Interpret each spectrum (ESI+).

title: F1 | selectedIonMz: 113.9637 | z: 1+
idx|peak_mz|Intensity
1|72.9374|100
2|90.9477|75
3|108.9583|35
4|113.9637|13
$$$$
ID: Probably not a sample metabolite as such: iron adduct ion, FeC2H4NO+. Confidence 0.97. It comes off at 159 s.

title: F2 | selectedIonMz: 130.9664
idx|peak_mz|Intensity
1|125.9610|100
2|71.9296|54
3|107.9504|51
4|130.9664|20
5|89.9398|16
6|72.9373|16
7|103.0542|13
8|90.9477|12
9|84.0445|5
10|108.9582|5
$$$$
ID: Likely inorganic or metal-containing ion. Confidence 0.80. It comes off at 155 s.

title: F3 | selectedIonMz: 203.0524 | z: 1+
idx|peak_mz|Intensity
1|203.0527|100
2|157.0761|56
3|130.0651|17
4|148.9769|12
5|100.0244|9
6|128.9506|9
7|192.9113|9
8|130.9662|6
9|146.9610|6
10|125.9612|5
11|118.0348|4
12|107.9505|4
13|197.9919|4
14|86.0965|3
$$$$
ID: Best ion formula, uncertain: C6H12NaO6+. A better scan would help confirm this. It comes off at 170 s.

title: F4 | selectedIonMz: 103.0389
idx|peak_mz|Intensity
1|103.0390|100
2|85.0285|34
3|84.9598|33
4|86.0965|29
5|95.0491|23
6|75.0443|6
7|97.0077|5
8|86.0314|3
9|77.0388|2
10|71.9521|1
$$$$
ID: Neutral losses: H2O to 85.0285, CO to 75.0443. Small ions: 85.0285 C4H5O2+, 75.0443 C3H7O2+. No confident formula. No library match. It comes off at 165 s.

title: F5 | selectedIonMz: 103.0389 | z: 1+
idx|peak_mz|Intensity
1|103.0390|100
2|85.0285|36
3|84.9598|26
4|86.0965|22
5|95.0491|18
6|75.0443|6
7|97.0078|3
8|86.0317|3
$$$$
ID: Neutral losses: H2O to 85.0285, CO to 75.0443. Small ions: 85.0285 C4H5O2+, 75.0443 C3H7O2+. No confident formula. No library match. It comes off at 156 s.

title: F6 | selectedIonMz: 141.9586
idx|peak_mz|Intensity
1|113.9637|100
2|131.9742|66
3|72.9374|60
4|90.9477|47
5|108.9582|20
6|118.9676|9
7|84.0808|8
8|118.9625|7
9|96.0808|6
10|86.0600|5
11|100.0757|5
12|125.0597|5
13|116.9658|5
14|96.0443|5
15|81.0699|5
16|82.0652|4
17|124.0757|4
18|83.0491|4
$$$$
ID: Likely inorganic or metal-containing ion. Confidence 0.80. It comes off at 170 s.

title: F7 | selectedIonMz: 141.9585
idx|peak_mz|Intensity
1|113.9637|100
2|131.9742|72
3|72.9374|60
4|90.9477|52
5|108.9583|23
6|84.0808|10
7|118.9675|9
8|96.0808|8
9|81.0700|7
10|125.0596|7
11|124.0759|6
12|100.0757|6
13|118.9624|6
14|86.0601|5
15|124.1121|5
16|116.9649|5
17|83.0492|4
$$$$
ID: Likely inorganic or metal-containing ion. Confidence 0.80. It comes off at 151 s.

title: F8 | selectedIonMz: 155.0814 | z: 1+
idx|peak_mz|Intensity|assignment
1|155.0815|100|C7H11N2O2+ precursor
2|70.0654|27|C4H8N+
3|127.0866|21|C6H11N2O+
4|82.0653|11|C5H8N+
5|99.0917|7|C5H11N2+
6|98.0600|1|C5H8NO+
7|85.0396|1|C3H5N2O+
8|113.9637|1|
9|72.9374|1|
$$$$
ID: Tentatively Cyclo-prolylglycine, O=C1NCC(=O)N2CCCC12 or a related isomer (C7H10N2O2, [M+H]+). Class: Carboxylic acids and derivatives. Confidence 0.51. It comes off at 158 s.
Possible structures for C7H10N2O2 [M+H]+ (probability): Cyclo-prolylglycine, O=C1NCC(=O)N2CCCC12, p=0.51 | 3-propylidenepiperazine-2,5-dione, CCC=C1NC(=O)CNC1=O, p=0.04 | not listed, p=0.45

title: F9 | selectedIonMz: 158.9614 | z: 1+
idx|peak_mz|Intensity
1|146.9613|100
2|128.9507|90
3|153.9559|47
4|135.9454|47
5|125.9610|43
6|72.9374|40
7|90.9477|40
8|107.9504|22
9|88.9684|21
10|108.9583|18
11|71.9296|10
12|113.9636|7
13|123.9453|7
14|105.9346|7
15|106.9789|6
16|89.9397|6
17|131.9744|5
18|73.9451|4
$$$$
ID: Likely inorganic or metal-containing ion. Confidence 0.80. It comes off at 172 s.

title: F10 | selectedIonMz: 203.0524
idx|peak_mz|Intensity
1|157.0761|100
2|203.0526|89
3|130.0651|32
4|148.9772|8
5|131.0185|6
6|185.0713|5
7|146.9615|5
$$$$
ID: Best ion formula, uncertain: C6H12NaO6+. A better scan would help confirm this. It comes off at 151 s.

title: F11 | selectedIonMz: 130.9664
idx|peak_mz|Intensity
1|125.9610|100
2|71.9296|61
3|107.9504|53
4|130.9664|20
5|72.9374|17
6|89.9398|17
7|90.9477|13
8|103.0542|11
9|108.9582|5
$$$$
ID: Likely inorganic or metal-containing ion. Confidence 0.80. It comes off at 173 s.

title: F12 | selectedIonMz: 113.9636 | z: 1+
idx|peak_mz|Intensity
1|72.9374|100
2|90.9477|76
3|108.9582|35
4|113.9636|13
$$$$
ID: Probably not a sample metabolite as such: iron adduct ion, FeC2H4NO+. Confidence 0.97. It comes off at 168 s.

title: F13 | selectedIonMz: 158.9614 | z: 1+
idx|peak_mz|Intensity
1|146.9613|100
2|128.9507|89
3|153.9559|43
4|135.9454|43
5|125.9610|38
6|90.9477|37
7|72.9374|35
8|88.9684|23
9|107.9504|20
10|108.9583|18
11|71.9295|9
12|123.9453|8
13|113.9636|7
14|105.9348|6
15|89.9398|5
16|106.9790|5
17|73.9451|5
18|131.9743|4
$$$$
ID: Likely inorganic or metal-containing ion. Confidence 0.80. It comes off at 163 s.

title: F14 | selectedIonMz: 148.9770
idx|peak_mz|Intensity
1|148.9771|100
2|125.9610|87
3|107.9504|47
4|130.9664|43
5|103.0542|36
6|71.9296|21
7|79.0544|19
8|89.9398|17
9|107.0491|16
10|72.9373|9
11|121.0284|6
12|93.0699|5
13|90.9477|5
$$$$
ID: Probably not a sample metabolite as such: iron adduct ion, FeC2H7NO3+. Confidence 0.97. It comes off at 164 s.

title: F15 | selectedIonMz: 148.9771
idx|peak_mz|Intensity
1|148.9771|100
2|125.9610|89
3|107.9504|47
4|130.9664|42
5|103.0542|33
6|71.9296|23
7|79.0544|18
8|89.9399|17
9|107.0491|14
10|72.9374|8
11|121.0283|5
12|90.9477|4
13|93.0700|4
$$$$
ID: Probably not a sample metabolite as such: iron adduct ion, FeC2H7NO3+. Confidence 0.97. It comes off at 173 s.

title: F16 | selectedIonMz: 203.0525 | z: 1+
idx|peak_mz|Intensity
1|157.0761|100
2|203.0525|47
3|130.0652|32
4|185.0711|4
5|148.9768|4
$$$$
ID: Small ions: 157.0761 C10H9N2+, 130.0652 C9H8N+. Often a marker: 130.0652 (indole methylene); isomers are possible. No confident formula. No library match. It comes off at 160 s.

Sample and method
Organism: Penicillium
Mass spectrometer: Q Exactive
Sample: extract: methanol-water (1:1); method: Scherzo column, positive ESI, Q Exactive; material: fungal Filtrate
Data set: Tomato Endophyte Positive Mode
